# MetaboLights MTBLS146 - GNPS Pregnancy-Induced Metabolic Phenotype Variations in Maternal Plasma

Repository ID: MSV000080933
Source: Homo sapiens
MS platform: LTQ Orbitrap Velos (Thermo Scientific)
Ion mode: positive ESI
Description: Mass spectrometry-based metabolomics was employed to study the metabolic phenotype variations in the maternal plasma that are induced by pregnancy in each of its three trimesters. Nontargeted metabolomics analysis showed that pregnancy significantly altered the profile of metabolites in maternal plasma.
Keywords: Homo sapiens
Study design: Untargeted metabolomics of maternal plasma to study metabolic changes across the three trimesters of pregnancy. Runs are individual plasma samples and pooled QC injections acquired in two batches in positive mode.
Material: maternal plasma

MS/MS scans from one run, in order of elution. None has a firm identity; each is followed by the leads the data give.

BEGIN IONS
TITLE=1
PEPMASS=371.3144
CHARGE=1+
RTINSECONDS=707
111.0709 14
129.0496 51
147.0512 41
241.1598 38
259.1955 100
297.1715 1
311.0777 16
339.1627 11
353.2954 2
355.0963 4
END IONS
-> Tentative composition C22H43O4+. This scan alone may not settle the call. Some main peaks are unassigned, so the spectrum may be mixed.

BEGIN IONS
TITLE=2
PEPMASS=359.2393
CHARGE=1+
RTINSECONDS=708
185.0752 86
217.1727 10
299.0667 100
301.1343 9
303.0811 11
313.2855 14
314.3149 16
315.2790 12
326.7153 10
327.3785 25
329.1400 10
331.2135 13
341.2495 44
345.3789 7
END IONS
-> Likely siloxane background ion. This scan alone may not settle the call. (p = 0.93)

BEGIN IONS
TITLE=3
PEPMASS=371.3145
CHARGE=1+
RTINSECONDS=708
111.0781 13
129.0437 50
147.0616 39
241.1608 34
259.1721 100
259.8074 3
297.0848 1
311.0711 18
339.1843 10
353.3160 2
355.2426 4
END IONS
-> Tentative composition C22H43O4+. This scan alone may not settle the call. Some main peaks are unassigned, so the spectrum may be mixed.

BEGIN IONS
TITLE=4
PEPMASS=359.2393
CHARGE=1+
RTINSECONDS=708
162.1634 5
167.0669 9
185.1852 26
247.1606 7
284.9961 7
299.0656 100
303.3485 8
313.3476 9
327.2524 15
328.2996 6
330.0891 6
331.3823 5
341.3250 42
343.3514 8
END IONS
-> Likely siloxane background ion. This scan alone may not settle the call. (p = 0.93)

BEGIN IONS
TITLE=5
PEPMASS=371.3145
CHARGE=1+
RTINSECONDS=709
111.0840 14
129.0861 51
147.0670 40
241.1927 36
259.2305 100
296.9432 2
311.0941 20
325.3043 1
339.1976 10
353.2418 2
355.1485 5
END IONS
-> Tentative composition C22H43O4+. This scan alone may not settle the call. Some main peaks are unassigned, so the spectrum may be mixed.

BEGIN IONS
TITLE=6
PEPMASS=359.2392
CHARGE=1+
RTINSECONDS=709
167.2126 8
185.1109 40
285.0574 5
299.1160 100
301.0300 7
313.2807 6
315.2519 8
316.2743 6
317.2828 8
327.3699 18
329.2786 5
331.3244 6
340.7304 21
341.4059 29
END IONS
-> Likely siloxane background ion. This scan alone may not settle the call. (p = 0.93)

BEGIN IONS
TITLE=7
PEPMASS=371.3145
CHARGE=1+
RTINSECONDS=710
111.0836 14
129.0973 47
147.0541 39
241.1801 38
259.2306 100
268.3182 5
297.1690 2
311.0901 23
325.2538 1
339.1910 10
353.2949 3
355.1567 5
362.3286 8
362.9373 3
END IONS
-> Tentative composition C22H43O4+. This scan alone may not settle the call. Some main peaks are unassigned, so the spectrum may be mixed.

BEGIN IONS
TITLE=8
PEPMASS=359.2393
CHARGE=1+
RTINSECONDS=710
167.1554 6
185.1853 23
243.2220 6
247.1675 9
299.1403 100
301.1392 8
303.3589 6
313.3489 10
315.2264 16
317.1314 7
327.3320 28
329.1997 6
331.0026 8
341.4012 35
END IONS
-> Likely siloxane background ion. This scan alone may not settle the call. (p = 0.93)

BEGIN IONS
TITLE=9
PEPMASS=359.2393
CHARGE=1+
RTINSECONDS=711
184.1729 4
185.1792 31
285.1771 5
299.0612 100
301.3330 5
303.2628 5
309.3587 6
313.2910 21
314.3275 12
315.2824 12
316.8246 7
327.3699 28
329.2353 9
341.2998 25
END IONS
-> Likely siloxane background ion. This scan alone may not settle the call. (p = 0.93)

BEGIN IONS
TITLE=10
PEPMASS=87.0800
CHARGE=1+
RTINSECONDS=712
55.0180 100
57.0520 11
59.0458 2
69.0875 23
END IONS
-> The ion is C5H11O+. This scan alone may not settle the call. Some main peaks are unassigned, so the spectrum may be mixed.

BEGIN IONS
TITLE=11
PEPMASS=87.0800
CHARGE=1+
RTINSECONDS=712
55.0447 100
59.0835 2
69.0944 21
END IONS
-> Tentative composition C5H11O+. This scan alone may not settle the call. Some main peaks are unassigned, so the spectrum may be mixed.

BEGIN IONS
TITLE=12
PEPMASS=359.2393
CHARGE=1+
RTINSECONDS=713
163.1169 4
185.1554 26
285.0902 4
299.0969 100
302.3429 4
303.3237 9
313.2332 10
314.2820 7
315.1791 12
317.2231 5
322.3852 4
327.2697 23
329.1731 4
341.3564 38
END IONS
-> Likely siloxane background ion. This scan alone may not settle the call. (p = 0.93)

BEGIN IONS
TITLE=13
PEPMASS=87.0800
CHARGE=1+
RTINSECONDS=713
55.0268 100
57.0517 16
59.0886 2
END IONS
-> The ion is C5H11O+. This scan alone may not settle the call. Some main peaks are unassigned, so the spectrum may be mixed.

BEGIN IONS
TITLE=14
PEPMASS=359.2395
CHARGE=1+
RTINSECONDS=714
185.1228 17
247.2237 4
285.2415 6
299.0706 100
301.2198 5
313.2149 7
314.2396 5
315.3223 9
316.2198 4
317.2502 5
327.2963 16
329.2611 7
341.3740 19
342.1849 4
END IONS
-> Likely siloxane background ion. This scan alone may not settle the call. (p = 0.93)

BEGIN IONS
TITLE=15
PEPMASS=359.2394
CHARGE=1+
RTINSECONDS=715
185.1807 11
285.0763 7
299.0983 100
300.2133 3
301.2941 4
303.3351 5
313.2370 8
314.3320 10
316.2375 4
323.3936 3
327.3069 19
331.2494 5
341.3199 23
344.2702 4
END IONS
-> Likely siloxane background ion. This scan alone may not settle the call. (p = 0.93)

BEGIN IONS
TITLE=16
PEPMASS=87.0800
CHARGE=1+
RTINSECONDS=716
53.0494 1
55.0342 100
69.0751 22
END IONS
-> The ion is C5H11O+. This scan alone may not settle the call. Some main peaks are unassigned, so the spectrum may be mixed.

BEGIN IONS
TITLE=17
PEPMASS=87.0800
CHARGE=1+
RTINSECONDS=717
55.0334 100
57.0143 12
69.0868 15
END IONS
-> Tentative composition C5H11O+. This scan alone may not settle the call. Some main peaks are unassigned, so the spectrum may be mixed.

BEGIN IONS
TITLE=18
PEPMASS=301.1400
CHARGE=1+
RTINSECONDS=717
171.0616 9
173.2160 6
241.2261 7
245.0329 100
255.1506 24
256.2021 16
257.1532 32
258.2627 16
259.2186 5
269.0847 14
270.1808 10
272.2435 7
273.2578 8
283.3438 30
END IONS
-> The ion is C16H22NaO4+. Another ion of the same compound would help confirm this. Some main peaks are unassigned, so the spectrum may be mixed.

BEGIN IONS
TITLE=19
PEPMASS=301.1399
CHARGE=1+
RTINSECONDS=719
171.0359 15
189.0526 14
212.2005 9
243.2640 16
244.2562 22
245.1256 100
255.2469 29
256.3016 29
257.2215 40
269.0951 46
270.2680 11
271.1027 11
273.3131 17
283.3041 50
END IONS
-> Tentative composition C16H22NaO4+. Another ion of the same compound would help confirm this. Some main peaks are unassigned, so the spectrum may be mixed.

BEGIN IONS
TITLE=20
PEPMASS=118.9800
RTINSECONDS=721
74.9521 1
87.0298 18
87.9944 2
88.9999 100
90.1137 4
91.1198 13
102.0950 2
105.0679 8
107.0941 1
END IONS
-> Likely inorganic or metal-containing ion. This scan alone may not settle the call. (p = 0.78)

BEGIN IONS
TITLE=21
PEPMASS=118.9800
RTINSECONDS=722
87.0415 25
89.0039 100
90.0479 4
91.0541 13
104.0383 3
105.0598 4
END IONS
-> Likely inorganic or metal-containing ion. This scan alone may not settle the call. (p = 0.78)

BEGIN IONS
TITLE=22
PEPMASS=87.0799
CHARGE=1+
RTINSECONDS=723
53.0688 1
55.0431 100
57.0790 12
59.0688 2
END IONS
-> Tentative composition C5H11O+. This scan alone may not settle the call. Some main peaks are unassigned, so the spectrum may be mixed.

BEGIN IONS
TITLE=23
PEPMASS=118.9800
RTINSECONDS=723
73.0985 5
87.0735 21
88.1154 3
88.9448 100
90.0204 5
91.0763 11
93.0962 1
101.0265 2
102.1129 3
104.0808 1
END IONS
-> Likely inorganic or metal-containing ion. This scan alone may not settle the call. (p = 0.78)

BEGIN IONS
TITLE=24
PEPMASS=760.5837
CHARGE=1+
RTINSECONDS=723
478.3969 35
479.3923 12
496.4055 100
497.3857 30
498.3843 5
504.3945 72
505.3851 23
506.4768 5
519.0523 3
522.3859 22
523.4379 7 C32H59O5+
577.5847 21
578.5797 9
635.6124 3
END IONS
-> Tentative composition C42H83NO8P+. This scan alone may not settle the call. (p = 0.73)

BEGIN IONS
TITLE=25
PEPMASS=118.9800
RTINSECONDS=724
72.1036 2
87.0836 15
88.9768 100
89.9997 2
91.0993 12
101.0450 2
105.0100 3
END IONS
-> Likely inorganic or metal-containing ion. This scan alone may not settle the call. (p = 0.78)

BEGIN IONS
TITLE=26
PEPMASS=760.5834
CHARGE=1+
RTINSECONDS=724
422.4225 3
478.4311 35
479.4105 10 C30H55O4+
496.3986 100 C29H54NO5+
497.3921 31 C26H58O6P+
498.3821 5
503.4359 2
504.3897 67
505.3245 24 C26H50O7P+
506.3090 4
522.3800 21
523.3879 6
577.5784 20
578.5836 9
END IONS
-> Tentative composition C42H83NO8P+. This scan alone may not settle the call. (p = 0.78)

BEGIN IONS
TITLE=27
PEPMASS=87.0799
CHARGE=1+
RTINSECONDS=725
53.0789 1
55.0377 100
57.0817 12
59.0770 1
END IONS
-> Tentative composition C5H11O+. This scan alone may not settle the call. Some main peaks are unassigned, so the spectrum may be mixed.

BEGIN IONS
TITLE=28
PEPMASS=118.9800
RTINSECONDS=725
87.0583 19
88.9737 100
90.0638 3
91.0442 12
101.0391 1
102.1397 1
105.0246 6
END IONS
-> Likely inorganic or metal-containing ion. This scan alone may not settle the call. (p = 0.78)

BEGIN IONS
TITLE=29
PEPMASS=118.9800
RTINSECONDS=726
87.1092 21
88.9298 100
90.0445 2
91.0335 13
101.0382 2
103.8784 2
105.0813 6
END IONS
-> Likely inorganic or metal-containing ion. This scan alone may not settle the call. (p = 0.78)
